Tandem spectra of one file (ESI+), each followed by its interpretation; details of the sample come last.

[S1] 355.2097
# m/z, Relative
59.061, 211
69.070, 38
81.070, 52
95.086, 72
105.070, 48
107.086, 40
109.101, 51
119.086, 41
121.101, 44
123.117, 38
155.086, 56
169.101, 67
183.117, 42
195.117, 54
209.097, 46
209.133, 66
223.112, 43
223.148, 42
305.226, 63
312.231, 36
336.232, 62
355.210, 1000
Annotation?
By mass alone: 169.101 C13H13+, 155.086 C12H11+, 123.117 C9H15+, 121.101 C9H13+, 119.086 C9H11+, 109.101 C8H13+, 107.086 C8H11+, 105.070 C8H9+, 95.086 C7H11+, 81.070 C6H9+, 69.070 C5H9+, 59.061 C2H7N2+. Formula: undetermined. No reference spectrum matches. It comes off at 4.6 min.

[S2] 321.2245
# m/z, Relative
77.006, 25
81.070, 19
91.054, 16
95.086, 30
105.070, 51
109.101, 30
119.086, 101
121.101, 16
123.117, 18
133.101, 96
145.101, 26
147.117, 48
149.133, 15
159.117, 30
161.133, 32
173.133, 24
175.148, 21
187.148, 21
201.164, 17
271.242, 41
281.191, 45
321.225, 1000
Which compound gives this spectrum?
Candidate ion formulas, none certain: C20H33OS+ 0.82. Assuming C20H33OS+: main product ions: 271.242 C20H31+, 201.164 C15H21+, 187.148 C14H19+, 175.148 C13H19+, 173.133 C13H17+, 161.133 C12H17+, 159.117 C12H15+, 149.133 C11H17+, 147.117 C11H15+, 145.101 C11H13+, 133.101 C10H13+, 123.117 C9H15+, 121.101 C9H13+, 119.086 C9H11+, 109.101 C8H13+, 105.070 C8H9+, 95.086 C7H11+, 91.054 C7H7+, 81.070 C6H9+, 77.006 C2H5OS+. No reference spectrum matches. It comes off at 4.6 min.

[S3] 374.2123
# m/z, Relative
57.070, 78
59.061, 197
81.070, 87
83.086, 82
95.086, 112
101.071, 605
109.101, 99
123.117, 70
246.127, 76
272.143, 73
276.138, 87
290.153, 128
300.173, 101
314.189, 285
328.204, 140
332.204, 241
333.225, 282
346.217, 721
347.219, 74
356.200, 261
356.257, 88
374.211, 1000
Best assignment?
Precursor loses CO to 346.217. By mass alone: 123.117 C9H15+, 109.101 C8H13+, 101.071 C4H9N2O+, 95.086 C7H11+, 83.086 C6H11+, 81.070 C6H9+, 59.061 C2H7N2+, 57.070 C4H9+. Formula: undetermined. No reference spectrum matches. It comes off at 4.6 min.

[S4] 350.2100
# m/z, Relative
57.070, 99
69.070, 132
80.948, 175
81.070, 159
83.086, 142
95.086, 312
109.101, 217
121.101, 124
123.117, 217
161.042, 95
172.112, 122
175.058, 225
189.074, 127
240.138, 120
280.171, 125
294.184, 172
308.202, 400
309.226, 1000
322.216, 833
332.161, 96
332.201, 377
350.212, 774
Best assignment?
Precursor loses CO to 322.216. By mass alone: 123.117 C9H15+, 121.101 C9H13+, 109.101 C8H13+, 95.086 C7H11+, 83.086 C6H11+, 81.070 C6H9+, 69.070 C5H9+, 57.070 C4H9+. Formula: undetermined. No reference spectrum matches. It comes off at 4.6 min.

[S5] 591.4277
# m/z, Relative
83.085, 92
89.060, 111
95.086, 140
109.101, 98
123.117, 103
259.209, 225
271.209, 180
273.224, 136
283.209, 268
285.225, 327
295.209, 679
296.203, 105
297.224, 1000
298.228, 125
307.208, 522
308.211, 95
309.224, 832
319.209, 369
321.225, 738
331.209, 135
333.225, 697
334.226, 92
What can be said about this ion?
By mass alone: 123.117 C9H15+, 109.101 C8H13+, 95.086 C7H11+, 89.060 C4H9O2+, 83.085 C6H11+. Formula: undetermined. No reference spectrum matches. It comes off at 4.6 min.

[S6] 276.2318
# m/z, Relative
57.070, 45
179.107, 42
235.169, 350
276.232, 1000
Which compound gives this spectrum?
Ion formula probably C18H30NO+. A better scan would help confirm this. It comes off at 4.5 min.

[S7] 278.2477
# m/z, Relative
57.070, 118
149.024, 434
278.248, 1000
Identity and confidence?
The ion is C18H32NO+. A better scan would help confirm this. It comes off at 4.6 min.

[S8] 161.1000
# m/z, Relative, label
55.055, 33, C4H7+
57.070, 44, C4H9+
62.990, 56, CH3OS+
67.055, 27, C5H7+
69.070, 424, C5H9+
73.011, 19, C3H5S+
77.006, 240, C2H5OS+
79.021, 30, C2H7OS+
83.086, 35, C6H11+
87.026, 25, C4H7S+
91.021, 69, C3H7OS+
105.037, 19, C4H9OS+
105.070, 45, 
109.101, 35, C8H13+
111.117, 73, C8H15+
133.101, 45, 
146.073, 35, 
161.099, 1000, C8H17OS+ precursor
Best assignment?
C8H17OS+; most likely C8H16OS as [M+H]+. No structure assigned. It comes off at 4.5 min.
Possible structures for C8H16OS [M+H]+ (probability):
1-sulfinyloctane, CCCCCCCC=S=O (22%)
3-butyl-1-oxido-2,3,4,5-tetrahydrothiophen-1-ium, CCCCC1CC[S+]([O-])C1 (4%)
2,4,6-trimethylthiane 1-oxide, CC1CC(C)S(=O)C(C)C1 (4%)
other (70%)

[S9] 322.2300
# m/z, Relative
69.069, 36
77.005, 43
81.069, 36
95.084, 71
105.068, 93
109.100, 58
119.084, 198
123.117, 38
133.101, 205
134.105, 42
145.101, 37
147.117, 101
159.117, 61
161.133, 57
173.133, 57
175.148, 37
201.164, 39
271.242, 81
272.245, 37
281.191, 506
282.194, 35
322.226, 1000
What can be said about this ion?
By mass alone: 173.133 C13H17+, 161.133 C12H17+, 159.117 C12H15+, 147.117 C11H15+, 145.101 C11H13+, 133.101 C10H13+, 123.117 C9H15+. Formula: undetermined. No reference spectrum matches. It comes off at 4.6 min.

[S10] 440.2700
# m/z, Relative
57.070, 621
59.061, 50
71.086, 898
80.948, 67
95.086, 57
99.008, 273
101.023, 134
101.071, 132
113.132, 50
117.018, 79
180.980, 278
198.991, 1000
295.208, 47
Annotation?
By mass alone: 117.018 C4H5O4+, 113.132 C8H17+, 101.071 C4H9N2O+, 101.023 C4H5O3+, 99.008 C4H3O3+, 95.086 C7H11+, 71.086 C5H11+, 59.061 C2H7N2+, 57.070 C4H9+. Formula: undetermined. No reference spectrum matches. It comes off at 4.6 min.

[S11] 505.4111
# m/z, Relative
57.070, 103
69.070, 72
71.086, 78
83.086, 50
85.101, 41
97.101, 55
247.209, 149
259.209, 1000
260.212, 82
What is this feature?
By mass alone: 97.101 C7H13+, 71.086 C5H11+, 69.070 C5H9+, 57.070 C4H9+. Candidate ion formulas, none certain: C29H61O2S2+ 0.47. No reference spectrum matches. It comes off at 4.5 min.

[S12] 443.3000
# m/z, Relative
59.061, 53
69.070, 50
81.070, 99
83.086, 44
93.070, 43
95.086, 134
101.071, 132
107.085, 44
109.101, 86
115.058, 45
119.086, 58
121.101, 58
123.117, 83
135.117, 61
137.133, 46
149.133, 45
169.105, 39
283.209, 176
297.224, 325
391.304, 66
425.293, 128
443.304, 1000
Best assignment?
By mass alone: 149.133 C11H17+, 137.133 C10H17+, 135.117 C10H15+, 123.117 C9H15+, 121.101 C9H13+, 119.086 C9H11+, 109.101 C8H13+, 107.085 C8H11+, 101.071 C4H9N2O+, 95.086 C7H11+, 93.070 C7H9+, 83.086 C6H11+, 81.070 C6H9+, 69.070 C5H9+, 59.061 C2H7N2+. Formula: undetermined. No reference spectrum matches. It comes off at 4.5 min.

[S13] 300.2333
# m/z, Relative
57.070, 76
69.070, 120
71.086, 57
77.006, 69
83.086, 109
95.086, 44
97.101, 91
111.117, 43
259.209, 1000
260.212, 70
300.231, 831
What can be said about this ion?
By mass alone: 97.101 C7H13+, 83.086 C6H11+, 71.086 C5H11+, 69.070 C5H9+, 57.070 C4H9+. Formula: undetermined. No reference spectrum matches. It comes off at 4.5 min.

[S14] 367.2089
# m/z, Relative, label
57.070, 120, C4H9+
59.061, 138, 
69.070, 54, C5H9+
71.086, 74, C5H11+
80.948, 56, 
81.070, 70, C6H9+
85.101, 70, C6H13+
89.060, 319, C4H9O2+
95.086, 80, C7H11+
105.070, 43, C8H9+
109.101, 81, C8H13+
121.101, 50, C9H13+
133.086, 171, C6H13O3+
133.101, 54, C10H13+
193.101, 51, C15H13+
195.123, 182, C8H19O5+
207.117, 58, 
221.133, 59, 
235.149, 46, 
317.227, 79, 
348.233, 73, 
367.210, 1000, C18H32NaO6+ precursor
What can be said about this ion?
Ion formula probably C18H32NaO6+. It comes off at 4.7 min.

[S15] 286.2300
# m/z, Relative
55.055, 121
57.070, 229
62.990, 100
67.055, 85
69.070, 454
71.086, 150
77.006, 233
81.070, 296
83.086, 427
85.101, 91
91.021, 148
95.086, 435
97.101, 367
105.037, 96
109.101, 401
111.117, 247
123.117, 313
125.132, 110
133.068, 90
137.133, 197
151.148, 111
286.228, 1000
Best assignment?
By mass alone: 151.148 C11H19+, 137.133 C10H17+, 125.132 C9H17+, 123.117 C9H15+, 111.117 C8H15+, 109.101 C8H13+, 97.101 C7H13+, 95.086 C7H11+, 85.101 C6H13+, 83.086 C6H11+, 81.070 C6H9+, 71.086 C5H11+, 69.070 C5H9+, 67.055 C5H7+, 57.070 C4H9+, 55.055 C4H7+. Formula: undetermined. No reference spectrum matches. It comes off at 4.6 min.

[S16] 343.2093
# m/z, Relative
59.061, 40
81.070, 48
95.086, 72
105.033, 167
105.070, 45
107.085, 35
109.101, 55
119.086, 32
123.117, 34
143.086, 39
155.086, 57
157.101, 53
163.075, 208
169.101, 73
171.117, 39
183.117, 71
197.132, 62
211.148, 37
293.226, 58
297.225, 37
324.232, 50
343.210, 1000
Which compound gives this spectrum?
By mass alone: 171.117 C13H15+, 169.101 C13H13+, 157.101 C12H13+, 155.086 C12H11+, 143.086 C11H11+, 123.117 C9H15+, 119.086 C9H11+, 109.101 C8H13+, 107.085 C8H11+, 105.070 C8H9+, 95.086 C7H11+, 81.070 C6H9+, 59.061 C2H7N2+. Candidate ion formulas, none certain: C14H27N6O4+ 0.09. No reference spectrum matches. It comes off at 4.5 min.

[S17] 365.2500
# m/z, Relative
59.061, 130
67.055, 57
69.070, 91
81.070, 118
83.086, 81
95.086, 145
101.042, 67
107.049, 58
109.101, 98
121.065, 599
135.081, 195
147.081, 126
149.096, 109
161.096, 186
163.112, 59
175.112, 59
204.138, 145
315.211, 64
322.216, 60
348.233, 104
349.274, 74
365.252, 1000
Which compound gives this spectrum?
By mass alone: 163.112 C11H15O+, 149.096 C10H13O+, 135.081 C9H11O+, 121.065 C8H9O+, 109.101 C8H13+, 107.049 C7H7O+, 95.086 C7H11+, 83.086 C6H11+, 81.070 C6H9+, 69.070 C5H9+, 67.055 C5H7+, 59.061 C2H7N2+. Formula: undetermined. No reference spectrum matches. It comes off at 4.6 min.

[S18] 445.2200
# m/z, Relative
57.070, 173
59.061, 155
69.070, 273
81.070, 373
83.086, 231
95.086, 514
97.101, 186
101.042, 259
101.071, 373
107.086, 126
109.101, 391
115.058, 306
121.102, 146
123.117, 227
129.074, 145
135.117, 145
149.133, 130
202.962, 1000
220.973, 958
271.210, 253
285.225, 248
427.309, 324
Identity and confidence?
By mass alone: 149.133 C11H17+, 135.117 C10H15+, 123.117 C9H15+, 121.102 C9H13+, 109.101 C8H13+, 107.086 C8H11+, 101.071 C4H9N2O+, 97.101 C7H13+, 95.086 C7H11+, 83.086 C6H11+, 81.070 C6H9+, 69.070 C5H9+, 57.070 C4H9+. Formula: undetermined. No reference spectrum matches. It comes off at 4.6 min.

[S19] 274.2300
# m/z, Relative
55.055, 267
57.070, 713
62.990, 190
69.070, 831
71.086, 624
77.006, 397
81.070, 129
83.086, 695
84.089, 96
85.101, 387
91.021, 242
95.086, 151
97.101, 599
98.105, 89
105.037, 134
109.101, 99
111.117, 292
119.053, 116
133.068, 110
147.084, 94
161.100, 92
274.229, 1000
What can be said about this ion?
By mass alone: 111.117 C8H15+, 97.101 C7H13+, 85.101 C6H13+, 83.086 C6H11+, 71.086 C5H11+, 69.070 C5H9+, 57.070 C4H9+, 55.055 C4H7+. Formula: undetermined. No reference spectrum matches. It comes off at 4.6 min.

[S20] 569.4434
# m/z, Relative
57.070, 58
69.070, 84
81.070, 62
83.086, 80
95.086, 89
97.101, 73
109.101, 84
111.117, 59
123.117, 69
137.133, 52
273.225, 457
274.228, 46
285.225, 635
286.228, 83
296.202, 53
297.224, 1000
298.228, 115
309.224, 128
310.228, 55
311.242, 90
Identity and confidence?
Possibly a dimer of the ion at 285.225. By mass alone: 137.133 C10H17+, 123.117 C9H15+, 111.117 C8H15+, 109.101 C8H13+, 97.101 C7H13+, 95.086 C7H11+, 83.086 C6H11+, 81.070 C6H9+, 69.070 C5H9+, 57.070 C4H9+. Formula: undetermined. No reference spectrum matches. It comes off at 4.7 min.

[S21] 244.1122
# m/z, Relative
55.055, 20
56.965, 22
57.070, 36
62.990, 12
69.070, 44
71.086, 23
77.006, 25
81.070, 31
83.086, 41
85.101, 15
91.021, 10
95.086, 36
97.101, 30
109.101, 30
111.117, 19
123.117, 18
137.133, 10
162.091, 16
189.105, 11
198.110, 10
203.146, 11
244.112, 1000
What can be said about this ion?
By mass alone: 109.101 C8H13+, 97.101 C7H13+, 95.086 C7H11+, 85.101 C6H13+, 83.086 C6H11+, 81.070 C6H9+, 71.086 C5H11+, 69.070 C5H9+, 57.070 C4H9+, 55.055 C4H7+. Candidate ion formulas, none certain: C18H14N+ 0.74; C10H18N3O2S+ 0.19. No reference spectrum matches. It comes off at 4.6 min.

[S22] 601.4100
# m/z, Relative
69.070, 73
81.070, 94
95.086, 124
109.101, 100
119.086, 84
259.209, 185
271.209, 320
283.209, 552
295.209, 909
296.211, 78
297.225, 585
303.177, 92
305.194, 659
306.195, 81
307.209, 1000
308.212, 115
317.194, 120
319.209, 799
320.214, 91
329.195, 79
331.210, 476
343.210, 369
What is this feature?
By mass alone: 109.101 C8H13+, 95.086 C7H11+, 81.070 C6H9+, 69.070 C5H9+. Formula: undetermined. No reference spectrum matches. It comes off at 4.5 min.

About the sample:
Source given for the study: environmental samples
Mass spectrometer: Q Exactive
Preparation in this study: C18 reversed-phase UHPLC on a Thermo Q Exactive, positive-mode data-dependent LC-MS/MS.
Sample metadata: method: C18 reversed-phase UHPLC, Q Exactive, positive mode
Study: EMP 500 Metabolomics
Accession: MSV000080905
